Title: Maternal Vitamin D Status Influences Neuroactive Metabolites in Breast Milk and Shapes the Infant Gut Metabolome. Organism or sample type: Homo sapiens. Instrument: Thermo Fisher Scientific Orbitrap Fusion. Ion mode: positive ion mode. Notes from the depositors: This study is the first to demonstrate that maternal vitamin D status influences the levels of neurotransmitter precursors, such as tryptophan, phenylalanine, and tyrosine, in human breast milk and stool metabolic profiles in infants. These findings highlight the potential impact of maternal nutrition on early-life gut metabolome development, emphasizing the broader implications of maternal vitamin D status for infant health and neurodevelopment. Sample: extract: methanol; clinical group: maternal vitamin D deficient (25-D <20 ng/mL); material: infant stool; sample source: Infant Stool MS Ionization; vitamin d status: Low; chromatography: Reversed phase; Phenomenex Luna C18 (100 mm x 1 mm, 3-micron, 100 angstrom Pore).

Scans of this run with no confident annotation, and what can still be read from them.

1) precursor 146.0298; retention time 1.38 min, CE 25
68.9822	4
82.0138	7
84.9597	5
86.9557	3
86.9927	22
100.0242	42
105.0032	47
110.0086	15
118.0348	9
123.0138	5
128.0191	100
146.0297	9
Likely magnesium adduct ion: MgC3H8NO4+. The spectrum may be mixed.

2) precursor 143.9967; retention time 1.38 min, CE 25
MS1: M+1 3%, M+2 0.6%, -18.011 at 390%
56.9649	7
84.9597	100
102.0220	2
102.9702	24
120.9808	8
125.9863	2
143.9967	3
Likely inorganic or metal-containing ion.

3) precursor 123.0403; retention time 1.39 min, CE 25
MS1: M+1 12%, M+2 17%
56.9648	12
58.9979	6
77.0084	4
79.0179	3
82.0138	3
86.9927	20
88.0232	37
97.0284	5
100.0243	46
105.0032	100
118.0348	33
Likely magnesium adduct ion: MgC4H7N2O+.

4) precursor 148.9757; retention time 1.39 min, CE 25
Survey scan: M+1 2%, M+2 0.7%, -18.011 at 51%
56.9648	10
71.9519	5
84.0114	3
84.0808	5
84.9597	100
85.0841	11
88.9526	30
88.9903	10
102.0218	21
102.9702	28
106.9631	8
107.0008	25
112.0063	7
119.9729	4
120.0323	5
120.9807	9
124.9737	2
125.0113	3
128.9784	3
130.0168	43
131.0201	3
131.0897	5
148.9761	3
Neutral losses: CH2O2 to 102.9702, CH2O2 + H2O to 84.9597.

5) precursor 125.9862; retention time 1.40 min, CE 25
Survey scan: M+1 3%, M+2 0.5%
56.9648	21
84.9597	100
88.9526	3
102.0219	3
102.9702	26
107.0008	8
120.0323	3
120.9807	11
Likely calcium adduct ion: CaC3H4NO2+.

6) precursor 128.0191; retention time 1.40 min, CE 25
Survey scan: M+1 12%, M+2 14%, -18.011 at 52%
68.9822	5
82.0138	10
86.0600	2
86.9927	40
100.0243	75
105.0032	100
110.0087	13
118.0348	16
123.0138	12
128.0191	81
Likely magnesium adduct ion: MgC3H6NO3+.

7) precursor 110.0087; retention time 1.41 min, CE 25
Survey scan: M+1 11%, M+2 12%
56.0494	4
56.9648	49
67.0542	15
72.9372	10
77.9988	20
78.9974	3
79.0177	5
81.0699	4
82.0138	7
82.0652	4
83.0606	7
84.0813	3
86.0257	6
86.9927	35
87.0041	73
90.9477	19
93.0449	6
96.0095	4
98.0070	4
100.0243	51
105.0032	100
Likely magnesium adduct ion: MgC3H4NO2+.

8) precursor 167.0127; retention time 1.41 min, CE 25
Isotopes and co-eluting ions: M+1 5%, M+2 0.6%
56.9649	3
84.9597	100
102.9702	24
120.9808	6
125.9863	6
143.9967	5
Likely inorganic or metal-containing ion.

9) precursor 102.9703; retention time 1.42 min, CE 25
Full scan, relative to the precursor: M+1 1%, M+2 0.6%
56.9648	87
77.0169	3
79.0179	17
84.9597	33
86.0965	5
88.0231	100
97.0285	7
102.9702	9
Likely calcium adduct ion: CaC2H2NNa+.

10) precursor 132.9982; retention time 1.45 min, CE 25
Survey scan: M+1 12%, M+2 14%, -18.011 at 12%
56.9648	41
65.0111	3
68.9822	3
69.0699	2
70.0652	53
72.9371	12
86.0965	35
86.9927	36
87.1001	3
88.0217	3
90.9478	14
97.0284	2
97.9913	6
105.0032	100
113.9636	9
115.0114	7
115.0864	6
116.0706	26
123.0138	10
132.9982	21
Neutral losses: CO to 105.0032, CH2O2 to 86.9927.

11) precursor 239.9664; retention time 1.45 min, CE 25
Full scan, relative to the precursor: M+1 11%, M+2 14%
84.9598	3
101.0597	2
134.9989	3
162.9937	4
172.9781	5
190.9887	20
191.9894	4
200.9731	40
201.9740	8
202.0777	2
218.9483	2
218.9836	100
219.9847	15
Likely inorganic or metal-containing ion.

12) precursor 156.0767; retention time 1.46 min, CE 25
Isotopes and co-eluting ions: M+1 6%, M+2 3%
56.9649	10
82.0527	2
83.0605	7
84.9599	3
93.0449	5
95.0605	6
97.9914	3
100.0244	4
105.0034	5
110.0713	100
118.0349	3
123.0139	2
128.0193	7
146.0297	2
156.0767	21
Ion C6H10N3O2+, likely [M+H]+ of C6H9N3O2; structure open. A better scan would help confirm this.
Assigned peaks: 156.0767 C6H10N3O2+ precursor | 110.0713 C5H8N3+ loss of CH2O2 | 95.0605 C5H7N2+ loss of CH3NO2 | 93.0449 C5H5N2+ loss of CH5NO2 | 83.0605 C4H7N2+ loss of C2H3NO2
Possible structures for C6H9N3O2 [M+H]+ (probability): histidine, NC(Cc1c[nH]cn1)C(=O)O: 29% | 3-Imidazolyl-alanine, NC(Cc1ncc[nH]1)C(=O)O: 5% | other: 66%

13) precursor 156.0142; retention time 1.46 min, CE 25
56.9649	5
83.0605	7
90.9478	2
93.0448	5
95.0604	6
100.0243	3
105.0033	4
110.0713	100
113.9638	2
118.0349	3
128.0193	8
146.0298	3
Likely magnesium adduct ion: MgC4H6NO4+. The spectrum may be mixed.

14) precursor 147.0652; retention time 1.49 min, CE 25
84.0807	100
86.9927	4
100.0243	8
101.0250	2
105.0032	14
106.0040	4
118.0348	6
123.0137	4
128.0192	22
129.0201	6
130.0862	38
By mass alone: 84.0807 C5H10N+. Commonly read as 84.0807 (lysine or pipecolate immonium), though other structures fit. The spectrum may be mixed.

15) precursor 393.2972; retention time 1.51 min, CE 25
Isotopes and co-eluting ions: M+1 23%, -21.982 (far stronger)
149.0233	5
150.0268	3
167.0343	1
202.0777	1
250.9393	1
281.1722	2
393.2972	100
Ion formula C22H42NaO4+; adduct and structure open.
